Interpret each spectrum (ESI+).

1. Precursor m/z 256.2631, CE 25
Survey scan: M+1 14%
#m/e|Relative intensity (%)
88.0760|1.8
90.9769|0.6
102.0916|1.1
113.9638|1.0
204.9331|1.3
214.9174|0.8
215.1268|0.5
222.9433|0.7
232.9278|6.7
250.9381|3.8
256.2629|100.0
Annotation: Ion formula C16H34NO+; adduct and structure open. A better scan would help confirm this. RT = 3.6 min

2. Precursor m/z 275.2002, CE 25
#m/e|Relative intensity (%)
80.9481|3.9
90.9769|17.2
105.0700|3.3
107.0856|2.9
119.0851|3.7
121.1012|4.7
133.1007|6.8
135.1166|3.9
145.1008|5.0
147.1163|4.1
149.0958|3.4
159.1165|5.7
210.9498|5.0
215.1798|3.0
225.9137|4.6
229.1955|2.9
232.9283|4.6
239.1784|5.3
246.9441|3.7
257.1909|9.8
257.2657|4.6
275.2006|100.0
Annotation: Ion formula C18H27O2+; adduct and structure open. Estimated probability 1.00. The spectrum may be mixed. RT = 3.6 min.
Fragment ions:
  105.0700 C8H9+
  107.0856 C8H11+
  119.0851 C9H11+
  121.1012 C9H13+
  133.1007 C10H13+
  135.1166 C10H15+
  145.1008 C11H13+
  147.1163 C11H15+
  149.0958 C10H13O+
  159.1165 C12H15+
  215.1798 C16H23+
  229.1955 C17H25+
  257.1909 C18H25O+
  275.2006 C18H27O2+ precursor

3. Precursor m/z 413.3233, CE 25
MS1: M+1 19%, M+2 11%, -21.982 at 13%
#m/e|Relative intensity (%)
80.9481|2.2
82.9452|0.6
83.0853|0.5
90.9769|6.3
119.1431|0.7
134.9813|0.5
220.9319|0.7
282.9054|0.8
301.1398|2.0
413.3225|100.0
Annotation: Ion formula C22H46NaO5+; adduct and structure open. Another ion of the same compound would help confirm this. RT = 3.5 min

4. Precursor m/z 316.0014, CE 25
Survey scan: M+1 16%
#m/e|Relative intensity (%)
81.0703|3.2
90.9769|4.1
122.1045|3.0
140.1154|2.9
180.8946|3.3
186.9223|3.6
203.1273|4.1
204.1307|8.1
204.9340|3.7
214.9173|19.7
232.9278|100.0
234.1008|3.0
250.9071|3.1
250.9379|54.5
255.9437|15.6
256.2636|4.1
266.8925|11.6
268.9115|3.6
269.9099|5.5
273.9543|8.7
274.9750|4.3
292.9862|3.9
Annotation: Reads as inorganic or metal-containing ion. Estimated probability 0.80. RT = 3.5 min

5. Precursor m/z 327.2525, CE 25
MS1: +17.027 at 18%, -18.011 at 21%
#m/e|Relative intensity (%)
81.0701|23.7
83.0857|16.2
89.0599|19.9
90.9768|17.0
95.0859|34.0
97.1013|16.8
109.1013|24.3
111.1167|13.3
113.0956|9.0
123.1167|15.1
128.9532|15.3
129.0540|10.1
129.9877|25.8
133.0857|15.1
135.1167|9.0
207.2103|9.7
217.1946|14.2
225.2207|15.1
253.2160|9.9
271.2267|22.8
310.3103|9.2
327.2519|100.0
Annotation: Tentatively the lipid MG 16:2 (C19H34O4, [M+H]+). Estimated probability 0.63. RT = 3.6 min.
Fragment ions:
  81.0701 C6H9+
  83.0857 C6H11+
  95.0859 C7H11+
  97.1013 C7H13+
  109.1013 C8H13+
  111.1167 C8H15+
  113.0956 C7H13O+
  123.1167 C9H15+
  129.0540 C6H9O3+
  135.1167 C10H15+
  207.2103 C15H27+
  217.1946 C16H25+
  225.2207 C15H29O+
  253.2160 C16H29O2+
  271.2267 C16H31O3+
  327.2519 C19H35O4+ precursor

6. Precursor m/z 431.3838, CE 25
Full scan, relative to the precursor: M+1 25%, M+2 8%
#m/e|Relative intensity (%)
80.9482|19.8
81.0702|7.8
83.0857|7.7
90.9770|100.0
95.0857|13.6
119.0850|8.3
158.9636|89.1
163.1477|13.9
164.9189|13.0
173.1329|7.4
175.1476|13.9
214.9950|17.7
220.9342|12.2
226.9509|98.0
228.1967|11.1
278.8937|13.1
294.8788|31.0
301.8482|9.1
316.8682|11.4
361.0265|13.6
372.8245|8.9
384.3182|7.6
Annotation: Low-mass fragments fit 173.1329 C13H17+, 95.0857 C7H11+, 83.0857 C6H11+, 81.0702 C6H9+. No confident formula. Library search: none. RT = 3.5 min

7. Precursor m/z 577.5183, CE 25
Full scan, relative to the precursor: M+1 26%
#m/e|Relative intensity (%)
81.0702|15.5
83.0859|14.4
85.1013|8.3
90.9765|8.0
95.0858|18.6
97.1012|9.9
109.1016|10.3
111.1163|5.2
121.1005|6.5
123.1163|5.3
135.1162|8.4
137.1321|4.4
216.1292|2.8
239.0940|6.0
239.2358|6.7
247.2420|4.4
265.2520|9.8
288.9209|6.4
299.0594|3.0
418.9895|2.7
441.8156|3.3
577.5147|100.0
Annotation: Low-mass fragments fit 137.1321 C10H17+, 109.1016 C8H13+, 97.1012 C7H13+, 95.0858 C7H11+, 85.1013 C6H13+, 83.0859 C6H11+, 81.0702 C6H9+. No confident formula. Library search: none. RT = 3.5 min

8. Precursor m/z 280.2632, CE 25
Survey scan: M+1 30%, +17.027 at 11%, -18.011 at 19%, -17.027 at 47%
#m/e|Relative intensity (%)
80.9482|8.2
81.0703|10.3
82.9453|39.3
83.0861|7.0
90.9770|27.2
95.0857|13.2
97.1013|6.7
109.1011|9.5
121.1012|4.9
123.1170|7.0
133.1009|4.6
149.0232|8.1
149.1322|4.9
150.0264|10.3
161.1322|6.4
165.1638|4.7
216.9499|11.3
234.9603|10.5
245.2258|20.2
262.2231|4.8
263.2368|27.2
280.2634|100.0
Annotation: Ion formula C18H34NO+; adduct and structure open. A better scan would help confirm this. Estimated probability 0.96. RT = 3.6 min.
Fragment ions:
  81.0703 C6H9+
  83.0861 C6H11+
  95.0857 C7H11+
  97.1013 C7H13+
  109.1011 C8H13+
  121.1012 C9H13+
  123.1170 C9H15+
  133.1009 C10H13+
  149.1322 C11H17+
  165.1638 C12H21+
  245.2258 C18H29+
  263.2368 C18H31O+
  280.2634 C18H34NO+ precursor

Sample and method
Species: Homo sapiens
Instrument: ABI Sciex 6600 TripleTOF
Sample: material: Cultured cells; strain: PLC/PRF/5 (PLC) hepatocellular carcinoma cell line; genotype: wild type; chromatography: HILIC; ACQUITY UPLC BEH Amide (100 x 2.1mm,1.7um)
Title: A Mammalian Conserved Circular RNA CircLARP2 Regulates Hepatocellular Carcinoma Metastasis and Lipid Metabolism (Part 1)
